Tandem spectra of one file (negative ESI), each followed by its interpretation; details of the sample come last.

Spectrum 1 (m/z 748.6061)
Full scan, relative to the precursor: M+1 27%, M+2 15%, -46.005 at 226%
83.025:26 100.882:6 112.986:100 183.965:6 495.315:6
Ion formula probably C43H83NNaO7-. This ion alone may not settle the call. RT = 18.8 min Energy setting: 30.
Peak assignments: 112.986 C2H2NaO4-

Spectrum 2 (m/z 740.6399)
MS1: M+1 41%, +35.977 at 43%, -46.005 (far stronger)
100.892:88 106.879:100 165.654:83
Ion formula probably C44H86NO7-. This ion alone may not settle the call. Some main peaks are unassigned, so the spectrum may be mixed. RT = 18.8 min Energy setting: 30.

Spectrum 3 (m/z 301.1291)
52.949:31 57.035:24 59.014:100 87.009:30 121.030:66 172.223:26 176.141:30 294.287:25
Ion formula probably C14H21O7-. The spectrum may be mixed. RT = 18.8 min Energy setting: 30.
Peak assignments: 121.030 C7H5O2-; 87.009 C3H3O3-; 59.014 C2H3O2-; 57.035 C3H5O-

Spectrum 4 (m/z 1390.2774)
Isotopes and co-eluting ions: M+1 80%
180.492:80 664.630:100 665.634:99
Ion formula probably C86H169N2O10-. This ion alone may not settle the call. Some main peaks are unassigned, so the spectrum may be mixed. RT = 18.8 min Energy setting: 30.

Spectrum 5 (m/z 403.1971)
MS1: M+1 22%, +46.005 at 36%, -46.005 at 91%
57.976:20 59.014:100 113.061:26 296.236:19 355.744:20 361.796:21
The ion is C19H31O9-. A better scan would help confirm this. RT = 18.8 min Energy setting: 30.
Peak assignments: 113.061 C6H9O2-; 59.014 C2H3O2-

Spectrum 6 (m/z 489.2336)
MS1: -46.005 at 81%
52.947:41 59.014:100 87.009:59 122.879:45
Ion formula probably C23H37O11-. A better scan would help confirm this. RT = 18.8 min Energy setting: 30.
Peak assignments: 87.009 C3H3O3-; 59.014 C2H3O2-

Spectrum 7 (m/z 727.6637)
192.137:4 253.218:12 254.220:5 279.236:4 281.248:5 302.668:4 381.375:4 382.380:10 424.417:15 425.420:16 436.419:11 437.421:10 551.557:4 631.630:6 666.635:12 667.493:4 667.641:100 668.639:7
Ion formula probably C44H88NO6-. The selected precursor is its M+1 isotope peak. The spectrum may be mixed. RT = 18.8 min Energy setting: 30.

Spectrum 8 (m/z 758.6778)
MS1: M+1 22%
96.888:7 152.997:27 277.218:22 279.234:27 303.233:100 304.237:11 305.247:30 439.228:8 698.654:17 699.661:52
Likely the lipid Cer 43:0;O4 (C43H87NO5, [M+CH3COO]-). The selected precursor is its M+2 isotope peak. RT = 18.8 min Energy setting: 30.

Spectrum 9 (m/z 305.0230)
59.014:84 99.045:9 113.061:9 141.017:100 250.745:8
Probably not a sample metabolite as such: salt cluster ion, C8H12O8Na3-. The spectrum may be mixed. RT = 18.8 min Energy setting: 30.

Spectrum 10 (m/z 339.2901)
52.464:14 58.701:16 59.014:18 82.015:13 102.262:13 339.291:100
Ion formula probably C21H39O3-. A better scan would help confirm this. The spectrum may be mixed. RT = 18.8 min Energy setting: 30.

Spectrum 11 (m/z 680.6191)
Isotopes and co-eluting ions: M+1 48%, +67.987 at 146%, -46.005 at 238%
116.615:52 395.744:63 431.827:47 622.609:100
Ion formula probably C42H82NO5-. Some main peaks are unassigned, so the spectrum may be mixed. RT = 18.8 min Energy setting: 30.

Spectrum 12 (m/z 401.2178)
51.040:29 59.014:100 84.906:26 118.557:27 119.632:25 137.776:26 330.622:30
Ion formula probably C20H33O8-. Some main peaks are unassigned, so the spectrum may be mixed. The spectrum may be mixed. RT = 18.8 min Energy setting: 30.

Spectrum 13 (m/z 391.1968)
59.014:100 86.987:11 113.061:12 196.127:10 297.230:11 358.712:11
Ion formula probably C18H31O9-. A better scan would help confirm this. The spectrum may be mixed. RT = 18.8 min Energy setting: 30.
Peak assignments: 113.061 C6H9O2-; 59.014 C2H3O2-

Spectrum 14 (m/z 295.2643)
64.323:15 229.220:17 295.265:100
Ion formula probably C19H35O2-. A better scan would help confirm this. The spectrum may be mixed. RT = 18.8 min Energy setting: 30.

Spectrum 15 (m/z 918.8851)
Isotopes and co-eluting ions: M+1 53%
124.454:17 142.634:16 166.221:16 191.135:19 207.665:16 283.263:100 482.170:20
C59H116NO5-; most likely C59H117NO5 as [M-H]-. No structure assigned. RT = 18.8 min Energy setting: 30.

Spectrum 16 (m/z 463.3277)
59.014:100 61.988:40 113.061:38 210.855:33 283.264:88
Ion formula probably C24H47O8-. This ion alone may not settle the call. The spectrum may be mixed. RT = 18.8 min Energy setting: 30.
Peak assignments: 283.264 C18H35O2-; 113.061 C6H9O2-; 59.014 C2H3O2-

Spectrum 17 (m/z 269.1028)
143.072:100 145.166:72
Ion formula probably C13H17O6-. This ion alone may not settle the call. The spectrum may be mixed. RT = 18.8 min Energy setting: 30.
Peak assignments: 143.072 C7H11O3-

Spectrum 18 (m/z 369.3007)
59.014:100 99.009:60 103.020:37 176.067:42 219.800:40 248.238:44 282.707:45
Ion formula probably C22H41O4-. The spectrum may be mixed. RT = 18.8 min Energy setting: 30.

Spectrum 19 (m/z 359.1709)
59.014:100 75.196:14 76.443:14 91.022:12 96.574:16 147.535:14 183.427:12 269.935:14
Ion formula probably C17H27O8-. The spectrum may be mixed. RT = 18.8 min Energy setting: 30.
Peak assignments: 59.014 C2H3O2-

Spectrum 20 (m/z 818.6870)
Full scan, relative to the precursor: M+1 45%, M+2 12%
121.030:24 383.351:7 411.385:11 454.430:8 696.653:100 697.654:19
Ion formula probably C50H92NO7-. RT = 18.8 min Energy setting: 30.
Peak assignments: 696.653 C43H86NO5-; 411.385 C26H51O3-; 121.030 C7H5O2-

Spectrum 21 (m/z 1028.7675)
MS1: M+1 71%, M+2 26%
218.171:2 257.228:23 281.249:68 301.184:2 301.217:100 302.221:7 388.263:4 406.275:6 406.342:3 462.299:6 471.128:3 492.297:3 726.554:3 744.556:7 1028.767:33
C61H107NO9P-; most likely C61H108NO9P as [M-H]-. No structure assigned. Likely class: Glycerophospholipids. RT = 18.8 min Energy setting: 30.
Ranked candidates for C61H108NO9P [M-H]-: CCC=CCC=CCC=CCC=CCC=CCCCC(=O)OC(COC(=O)CCCCC=CCCCCCCCCCCC)COP(=O)(O)OCCNC(=O)CCCCCCCCCCCCCCCCC 30%; CCC=CCC=CCC=CCC=CCC=CCCCC(=O)OCC(COP(=O)(O)OCCNC(=O)CCCCCCCCCCCCCCCCC)OC(=O)CCCCCCCC=CCCCCCCCC 9%; none of these 61%
Peak assignments: 1028.767 precursor; 744.556 C41H79NO8P-; 462.299 C23H45NO6P-; 406.275 C27H36NO2-; 301.217 C20H29O2-; 281.249 C18H33O2-; 257.228 C19H29-

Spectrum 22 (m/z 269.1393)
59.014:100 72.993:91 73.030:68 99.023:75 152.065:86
Ion formula probably C14H21O5-. The spectrum may be mixed. RT = 18.8 min Energy setting: 30.
Peak assignments: 73.030 C3H5O2-; 72.993 C2HO3-; 59.014 C2H3O2-

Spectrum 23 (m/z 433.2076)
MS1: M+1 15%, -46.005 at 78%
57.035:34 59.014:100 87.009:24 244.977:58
Ion formula probably C20H33O10-. A better scan would help confirm this. RT = 18.8 min Energy setting: 30.
Peak assignments: 87.009 C3H3O3-; 59.014 C2H3O2-; 57.035 C3H5O-

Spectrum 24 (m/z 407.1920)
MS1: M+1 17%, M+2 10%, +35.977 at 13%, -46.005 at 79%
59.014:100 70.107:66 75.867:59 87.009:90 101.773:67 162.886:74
The ion is C18H31O10-. Some main peaks are unassigned, so the spectrum may be mixed. RT = 18.8 min Energy setting: 30.

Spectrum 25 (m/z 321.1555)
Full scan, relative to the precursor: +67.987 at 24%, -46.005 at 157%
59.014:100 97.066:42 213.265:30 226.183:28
Ion formula probably C14H25O8-. RT = 18.8 min Energy setting: 30.
Peak assignments: 97.066 C6H9O-; 59.014 C2H3O2-

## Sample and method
Sample origin: Caenorhabditis elegans
Mass spectrometer: Thermo Orbitrap ID-X Tribrid
Sample: medium: NGM plates with OP50, 51 mM NaCl; genotype: osm-8(dr170) ptr-23(dr180) double mutant; method: negative mode lipidomics, C18; time: day 1 adult; material: whole worms (day 1 adults); sample source: C.Elegans tissue
Dataset: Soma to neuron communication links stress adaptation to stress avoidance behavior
